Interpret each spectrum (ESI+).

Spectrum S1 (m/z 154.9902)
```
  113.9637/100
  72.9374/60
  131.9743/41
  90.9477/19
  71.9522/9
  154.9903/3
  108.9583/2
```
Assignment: Reads as inorganic or metal-containing ion. Retention time: 334 s.

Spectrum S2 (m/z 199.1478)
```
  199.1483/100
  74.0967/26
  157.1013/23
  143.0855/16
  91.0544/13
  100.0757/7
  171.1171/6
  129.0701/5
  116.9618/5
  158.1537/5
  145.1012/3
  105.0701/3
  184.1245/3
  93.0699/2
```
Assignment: Tentative composition C15H19+. Retention time: 315 s.
Peak formulas, by exact mass: m/z 91.0544 C7H7+ | m/z 93.0699 C7H9+ | m/z 105.0701 C8H9+ loss of C7H10 | m/z 129.0701 C10H9+ loss of C5H10 | m/z 143.0855 C11H11+ loss of C4H8 | m/z 145.1012 C11H13+ loss of C4H6 | m/z 157.1013 C12H13+ loss of C3H6 | m/z 171.1171 C13H15+ loss of C2H4 | m/z 184.1245 C14H16+• | m/z 199.1483 C15H19+ (precursor)

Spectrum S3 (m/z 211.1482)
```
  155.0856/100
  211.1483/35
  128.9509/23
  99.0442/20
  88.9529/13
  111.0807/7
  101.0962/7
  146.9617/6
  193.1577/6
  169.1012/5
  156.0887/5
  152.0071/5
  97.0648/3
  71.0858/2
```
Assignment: The ion is C16H19+. A better scan would help confirm this. Retention time: 355 s.
Peak formulas, by exact mass: m/z 155.0856 C12H11+ loss of C4H8 | m/z 169.1012 C13H13+ loss of C3H6 | m/z 211.1483 C16H19+ (precursor)

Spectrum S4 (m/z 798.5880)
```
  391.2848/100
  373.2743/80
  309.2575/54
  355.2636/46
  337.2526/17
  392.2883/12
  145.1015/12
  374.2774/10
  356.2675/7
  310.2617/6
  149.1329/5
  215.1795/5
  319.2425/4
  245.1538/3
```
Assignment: Likely 12-Ketolithocholic acid, CC(CCC(=O)O)C1CCC2C3CCC4CC(O)CCC4(C)C3CC(=O)C12C or a close isomer (C24H38O4, [2M+NH4]+). Class: Steroids and steroid derivatives. Another ion of the same compound would help confirm this. Retention time: 326 s.
Peak formulas, by exact mass: m/z 145.1015 C11H13+ | m/z 149.1329 C11H17+ | m/z 215.1795 C16H23+ | m/z 309.2575 C23H33+ | m/z 337.2526 C24H33O+ | m/z 355.2636 C24H35O2+ | m/z 373.2743 C24H37O3+ | m/z 391.2848 C24H39O4+

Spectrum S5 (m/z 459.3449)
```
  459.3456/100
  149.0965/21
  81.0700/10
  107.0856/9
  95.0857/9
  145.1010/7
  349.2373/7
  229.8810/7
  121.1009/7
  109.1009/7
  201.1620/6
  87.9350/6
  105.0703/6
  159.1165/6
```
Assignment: Tentative composition C29H47O4+. A better scan would help confirm this. Retention time: 350 s.
Peak formulas, by exact mass: m/z 81.0700 C6H9+ | m/z 95.0857 C7H11+ | m/z 105.0703 C8H9+ | m/z 107.0856 C8H11+ | m/z 109.1009 C8H13+ | m/z 121.1009 C9H13+ | m/z 145.1010 C11H13+ | m/z 149.0965 C10H13O+ | m/z 159.1165 C12H15+ | m/z 349.2373 C21H33O4+ | m/z 459.3456 C29H47O4+ (precursor)
Possible structures for C29H46O4 [M+H]+ (probability): 0.11 CC(C)CCCC(C)C1CCC2C3C(=O)C=C4CC(O)(CC(=O)O)CCC4(C)C3CCC12C | 0.89 something else

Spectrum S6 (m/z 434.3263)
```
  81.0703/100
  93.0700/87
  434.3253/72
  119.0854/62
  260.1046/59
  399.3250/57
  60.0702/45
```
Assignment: Tentative composition C26H44NO4+. Retention time: 330 s.
Peak formulas, by exact mass: m/z 81.0703 C6H9+ | m/z 93.0700 C7H9+ | m/z 119.0854 C9H11+ | m/z 434.3253 C26H44NO4+ (precursor)

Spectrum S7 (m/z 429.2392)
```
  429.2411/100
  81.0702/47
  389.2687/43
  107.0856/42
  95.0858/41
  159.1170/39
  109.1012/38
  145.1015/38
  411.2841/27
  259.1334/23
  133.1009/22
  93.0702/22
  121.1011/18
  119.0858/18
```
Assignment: By mass alone: 159.1170 C12H15+, 145.1015 C11H13+, 133.1009 C10H13+, 121.1011 C9H13+, 119.0858 C9H11+, 109.1012 C8H13+, 107.0856 C8H11+, 95.0858 C7H11+, 93.0702 C7H9+, 81.0702 C6H9+. No formula scored well. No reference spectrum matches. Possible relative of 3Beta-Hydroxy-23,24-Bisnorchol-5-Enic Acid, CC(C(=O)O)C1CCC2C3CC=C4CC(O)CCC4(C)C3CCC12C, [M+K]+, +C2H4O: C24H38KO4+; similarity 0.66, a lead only. Retention time: 314 s.

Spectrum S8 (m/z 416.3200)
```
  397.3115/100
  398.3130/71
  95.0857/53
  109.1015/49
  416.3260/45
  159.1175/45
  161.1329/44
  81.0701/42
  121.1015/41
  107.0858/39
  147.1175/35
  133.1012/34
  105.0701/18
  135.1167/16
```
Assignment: By mass alone: 161.1329 C12H17+, 159.1175 C12H15+, 147.1175 C11H15+, 135.1167 C10H15+, 133.1012 C10H13+, 121.1015 C9H13+, 109.1015 C8H13+, 107.0858 C8H11+, 105.0701 C8H9+, 95.0857 C7H11+, 81.0701 C6H9+. No formula scored well. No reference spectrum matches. Retention time: 328 s.

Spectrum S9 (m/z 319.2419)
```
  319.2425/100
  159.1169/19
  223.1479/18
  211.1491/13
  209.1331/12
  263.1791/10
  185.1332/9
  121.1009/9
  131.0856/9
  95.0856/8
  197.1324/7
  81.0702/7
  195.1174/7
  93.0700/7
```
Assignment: Tentative composition C24H31+. Retention time: 315 s.
Peak formulas, by exact mass: m/z 81.0702 C6H9+ | m/z 93.0700 C7H9+ | m/z 95.0856 C7H11+ | m/z 121.1009 C9H13+ | m/z 131.0856 C10H11+ | m/z 159.1169 C12H15+ | m/z 185.1332 C14H17+ | m/z 195.1174 C15H15+ | m/z 197.1324 C15H17+ | m/z 209.1331 C16H17+ | m/z 211.1491 C16H19+ | m/z 223.1479 C17H19+ loss of C7H12 | m/z 263.1791 C20H23+ loss of C4H8 | m/z 319.2425 C24H31+ (precursor)

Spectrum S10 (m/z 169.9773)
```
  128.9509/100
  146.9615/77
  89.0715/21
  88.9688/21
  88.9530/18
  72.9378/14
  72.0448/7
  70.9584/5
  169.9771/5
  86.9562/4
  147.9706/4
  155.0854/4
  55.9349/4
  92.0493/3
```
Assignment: Reads as inorganic or metal-containing ion. Retention time: 336 s.

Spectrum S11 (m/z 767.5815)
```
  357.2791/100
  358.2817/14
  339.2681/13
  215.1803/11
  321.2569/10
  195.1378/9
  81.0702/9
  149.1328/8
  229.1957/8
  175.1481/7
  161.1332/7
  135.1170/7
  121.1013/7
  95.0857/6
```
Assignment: [M+H]+ of C48H78O7; a weak lead is CC(CCC(=O)OC1CCC2(C)C(CCC3C2CC(O)C2(C)C(C(C)CCC(=O)O)CCC32)C1)C1CCC2C3CCC4CC(O)CCC4(C)C3CC(O)C12C or something close to it. Class: Steroids and steroid derivatives. Retention time: 347 s.
Peak formulas, by exact mass: m/z 81.0702 C6H9+ | m/z 95.0857 C7H11+ | m/z 121.1013 C9H13+ | m/z 135.1170 C10H15+ | m/z 149.1328 C11H17+ | m/z 161.1332 C12H17+ | m/z 175.1481 C13H19+ | m/z 195.1378 C12H19O2+ | m/z 215.1803 C16H23+ | m/z 229.1957 C17H25+ | m/z 321.2569 C24H33+ | m/z 339.2681 C24H35O+ | m/z 357.2791 C24H37O2+

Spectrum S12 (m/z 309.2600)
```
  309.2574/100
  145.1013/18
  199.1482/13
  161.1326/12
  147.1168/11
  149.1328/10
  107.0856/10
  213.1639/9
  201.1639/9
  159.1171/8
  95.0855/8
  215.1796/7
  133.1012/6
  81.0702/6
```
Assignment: By mass alone: 149.1328 C11H17+, 107.0856 C8H11+, 95.0855 C7H11+, 81.0702 C6H9+. No formula scored well. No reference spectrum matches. Retention time: 313 s.

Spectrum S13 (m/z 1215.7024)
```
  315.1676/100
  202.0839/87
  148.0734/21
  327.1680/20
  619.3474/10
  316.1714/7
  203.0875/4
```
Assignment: Tentative composition C66H96N8NaO12+. Class: Tetrapyrroles and derivatives. Retention time: 310 s.
Peak formulas, by exact mass: m/z 148.0734 C7H11NNaO+
Possible structures for C33H48N4O6 [2M+Na]+ (probability): 0.30 Stercobilinogen, CCC1C(=O)NC(Cc2[nH]c(Cc3[nH]c(CC4NC(=O)C(C)C4CC)c(C)c3CCC(=O)O)c(CCC(=O)O)c2C)C1C | 0.70 something else

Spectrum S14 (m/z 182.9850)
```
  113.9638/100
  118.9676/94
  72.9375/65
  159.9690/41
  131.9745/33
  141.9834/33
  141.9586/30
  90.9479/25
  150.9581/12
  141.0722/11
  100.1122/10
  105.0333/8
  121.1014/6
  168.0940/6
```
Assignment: Reads as inorganic or metal-containing ion. Retention time: 321 s.

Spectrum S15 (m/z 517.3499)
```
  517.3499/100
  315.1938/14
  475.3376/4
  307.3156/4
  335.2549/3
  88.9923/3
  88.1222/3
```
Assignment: Tentative composition C26H49N2O8+. A better scan would help confirm this. Retention time: 317 s.

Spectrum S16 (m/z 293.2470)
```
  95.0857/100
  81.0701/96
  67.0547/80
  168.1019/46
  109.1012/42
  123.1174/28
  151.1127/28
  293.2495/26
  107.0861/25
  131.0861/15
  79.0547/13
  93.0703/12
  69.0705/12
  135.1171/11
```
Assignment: Tentatively the lipid FA 18:3 methyl ester (C19H32O2, [M+H]+). Retention time: 323 s.
Peak formulas, by exact mass: m/z 67.0547 C5H7+ | m/z 69.0705 C5H9+ | m/z 79.0547 C6H7+ | m/z 81.0701 C6H9+ | m/z 93.0703 C7H9+ | m/z 95.0857 C7H11+ | m/z 107.0861 C8H11+ | m/z 109.1012 C8H13+ | m/z 123.1174 C9H15+ | m/z 131.0861 C10H11+ | m/z 135.1171 C10H15+ | m/z 151.1127 C10H15O+ | m/z 293.2495 C19H33O2+ (precursor)

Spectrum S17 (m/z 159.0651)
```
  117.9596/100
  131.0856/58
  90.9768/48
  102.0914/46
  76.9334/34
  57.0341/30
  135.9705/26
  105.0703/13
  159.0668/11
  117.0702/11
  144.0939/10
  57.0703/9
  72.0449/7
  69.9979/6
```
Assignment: Reads as inorganic or metal-containing ion. A better scan would help confirm this. Retention time: 329 s.

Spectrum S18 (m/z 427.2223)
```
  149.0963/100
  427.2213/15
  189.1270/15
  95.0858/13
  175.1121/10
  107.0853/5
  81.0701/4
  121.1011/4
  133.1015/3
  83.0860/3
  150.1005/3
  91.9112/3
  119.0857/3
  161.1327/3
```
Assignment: By mass alone: 149.0963 C10H13O+, 95.0858 C7H11+. No formula scored well. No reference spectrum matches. Retention time: 332 s.

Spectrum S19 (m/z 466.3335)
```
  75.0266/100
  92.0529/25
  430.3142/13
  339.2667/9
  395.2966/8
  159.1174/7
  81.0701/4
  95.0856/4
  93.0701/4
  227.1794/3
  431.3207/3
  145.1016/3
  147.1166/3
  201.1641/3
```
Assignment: [M+H]+ of C27H47NO3S; a weak lead is CSCCNC(=O)CCC(C)C1CCC2C3C(O)CC4CC(O)CCC4(C)C3CCC12C or something close to it. Class: Steroids and steroid derivatives. Retention time: 318 s.
Peak formulas, by exact mass: m/z 75.0266 C3H7S+ | m/z 81.0701 C6H9+ | m/z 92.0529 C3H10NS+ | m/z 159.1174 C12H15+ | m/z 395.2966 C24H43O2S+ loss of C3H5NO | m/z 430.3142 C27H44NOS+ loss of 2 H2O
Possible structures for C27H47NO3S [M+H]+ (probability): 0.20 CSCCNC(=O)CCC(C)C1CCC2C3C(O)CC4CC(O)CCC4(C)C3CCC12C | 0.08 CSCCNC(=O)CCC(C)C1CCC2C3CCC4CC(O)CCC4(C)C3CC(O)C12C | 0.05 CSCCNC(=O)CCC(C)C1CCC2C3CC(O)C4CC(O)CCC4(C)C3CCC12C (in silico) | 0.67 something else

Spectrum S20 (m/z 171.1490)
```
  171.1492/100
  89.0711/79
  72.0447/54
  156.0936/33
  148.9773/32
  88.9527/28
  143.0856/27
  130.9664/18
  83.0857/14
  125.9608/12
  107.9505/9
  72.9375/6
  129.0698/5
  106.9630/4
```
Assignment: C9H19N2O+; most likely C9H18N2O as [M+H]+. No structure assigned. Retention time: 324 s.

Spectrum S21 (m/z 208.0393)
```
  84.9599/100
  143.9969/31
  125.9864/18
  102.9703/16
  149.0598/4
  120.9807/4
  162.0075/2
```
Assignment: Likely calcium adduct ion: CaC7H10N3O2+. Retention time: 340 s.

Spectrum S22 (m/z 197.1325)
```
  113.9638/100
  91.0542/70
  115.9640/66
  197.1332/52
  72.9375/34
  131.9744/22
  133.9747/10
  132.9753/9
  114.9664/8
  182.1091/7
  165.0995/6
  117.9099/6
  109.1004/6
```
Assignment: Tentative composition C15H17+. A better scan would help confirm this. Much of the strong signal is not assigned to this ion. Retention time: 356 s.

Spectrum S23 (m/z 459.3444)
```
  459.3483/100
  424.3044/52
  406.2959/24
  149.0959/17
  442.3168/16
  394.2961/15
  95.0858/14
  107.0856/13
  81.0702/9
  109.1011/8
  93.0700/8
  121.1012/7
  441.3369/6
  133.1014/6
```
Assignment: Tentative composition C29H47O4+. A better scan would help confirm this. Retention time: 318 s.

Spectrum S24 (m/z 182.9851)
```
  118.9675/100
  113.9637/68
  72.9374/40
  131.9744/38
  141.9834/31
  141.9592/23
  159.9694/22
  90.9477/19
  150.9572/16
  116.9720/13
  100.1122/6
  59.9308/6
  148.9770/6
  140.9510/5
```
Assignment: Reads as inorganic or metal-containing ion. Retention time: 352 s.

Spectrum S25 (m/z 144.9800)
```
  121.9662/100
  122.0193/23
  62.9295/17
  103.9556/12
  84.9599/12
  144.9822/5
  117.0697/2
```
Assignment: Reads as inorganic or metal-containing ion. Retention time: 334 s.

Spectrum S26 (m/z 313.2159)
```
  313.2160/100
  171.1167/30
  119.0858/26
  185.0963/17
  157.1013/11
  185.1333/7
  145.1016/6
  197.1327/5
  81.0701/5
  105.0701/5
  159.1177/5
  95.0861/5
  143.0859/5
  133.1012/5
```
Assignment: Tentative composition C21H29O2+. Retention time: 348 s.
Peak formulas, by exact mass: m/z 81.0701 C6H9+ | m/z 95.0861 C7H11+ | m/z 105.0701 C8H9+ | m/z 119.0858 C9H11+ | m/z 133.1012 C10H13+ | m/z 143.0859 C11H11+ | m/z 145.1016 C11H13+ | m/z 157.1013 C12H13+ | m/z 159.1177 C12H15+ | m/z 171.1167 C13H15+ | m/z 185.0963 C13H13O+ | m/z 185.1333 C14H17+ | m/z 197.1327 C15H17+ | m/z 313.2160 C21H29O2+ (precursor)

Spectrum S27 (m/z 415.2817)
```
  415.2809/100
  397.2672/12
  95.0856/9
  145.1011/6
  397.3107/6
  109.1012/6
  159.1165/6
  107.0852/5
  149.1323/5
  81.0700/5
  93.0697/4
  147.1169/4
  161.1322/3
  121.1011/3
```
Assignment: The ion is C24H40NaO4+. Class: Steroids and steroid derivatives. Retention time: 320 s.
Peak formulas, by exact mass: m/z 81.0700 C6H9+ | m/z 93.0697 C7H9+ | m/z 95.0856 C7H11+ | m/z 107.0852 C8H11+ | m/z 109.1012 C8H13+ | m/z 121.1011 C9H13+ | m/z 145.1011 C11H13+ | m/z 147.1169 C11H15+ | m/z 149.1323 C11H17+ | m/z 159.1165 C12H15+ | m/z 161.1322 C12H17+ | m/z 415.2809 C24H40NaO4+ (precursor)

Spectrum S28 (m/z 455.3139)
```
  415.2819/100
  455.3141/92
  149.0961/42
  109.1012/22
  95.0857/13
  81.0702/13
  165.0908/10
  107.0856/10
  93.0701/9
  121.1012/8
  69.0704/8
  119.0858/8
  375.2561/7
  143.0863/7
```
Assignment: Tentative composition C27H44NaO4+. A better scan would help confirm this. Retention time: 321 s.
Peak formulas, by exact mass: m/z 69.0704 C5H9+ | m/z 81.0702 C6H9+ | m/z 93.0701 C7H9+ | m/z 95.0857 C7H11+ | m/z 107.0856 C8H11+ | m/z 109.1012 C8H13+ | m/z 119.0858 C9H11+ | m/z 121.1012 C9H13+ | m/z 143.0863 C11H11+ | m/z 149.0961 C10H13O+ | m/z 165.0908 C10H13O2+ | m/z 415.2819 C24H40NaO4+ loss of C3H4 | m/z 455.3141 C27H44NaO4+ (precursor)
Possible structures for C27H44O4 [M+Na]+ (probability): 0.20 Calcitetrol, C=C1C(=CC=C2CCCC3(C)C2CCC3C(C)CCC(O)C(C)(C)O)CC(O)CC1O | 0.80 something else

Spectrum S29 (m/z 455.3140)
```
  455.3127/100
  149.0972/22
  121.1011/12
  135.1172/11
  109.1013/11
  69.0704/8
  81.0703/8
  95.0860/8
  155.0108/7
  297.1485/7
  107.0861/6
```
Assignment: Tentative composition C27H44NaO4+. A better scan would help confirm this. Retention time: 354 s.
Peak formulas, by exact mass: m/z 69.0704 C5H9+ | m/z 81.0703 C6H9+ | m/z 95.0860 C7H11+ | m/z 107.0861 C8H11+ | m/z 109.1013 C8H13+ | m/z 121.1011 C9H13+ | m/z 135.1172 C10H15+ | m/z 149.0972 C10H13O+ | m/z 455.3127 C27H44NaO4+ (precursor)

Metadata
Species: Rattus norvegicus
Acquired on: Q Exactive
Preparation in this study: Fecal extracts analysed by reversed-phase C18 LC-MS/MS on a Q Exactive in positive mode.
Treatment: prebiotic diet
Material: feces
Setting: chronic disruption of rhythms
Title: ONR Primary - Rat - fecal
Tags: ONR, Stool, metabolomics, sleep, GNPS
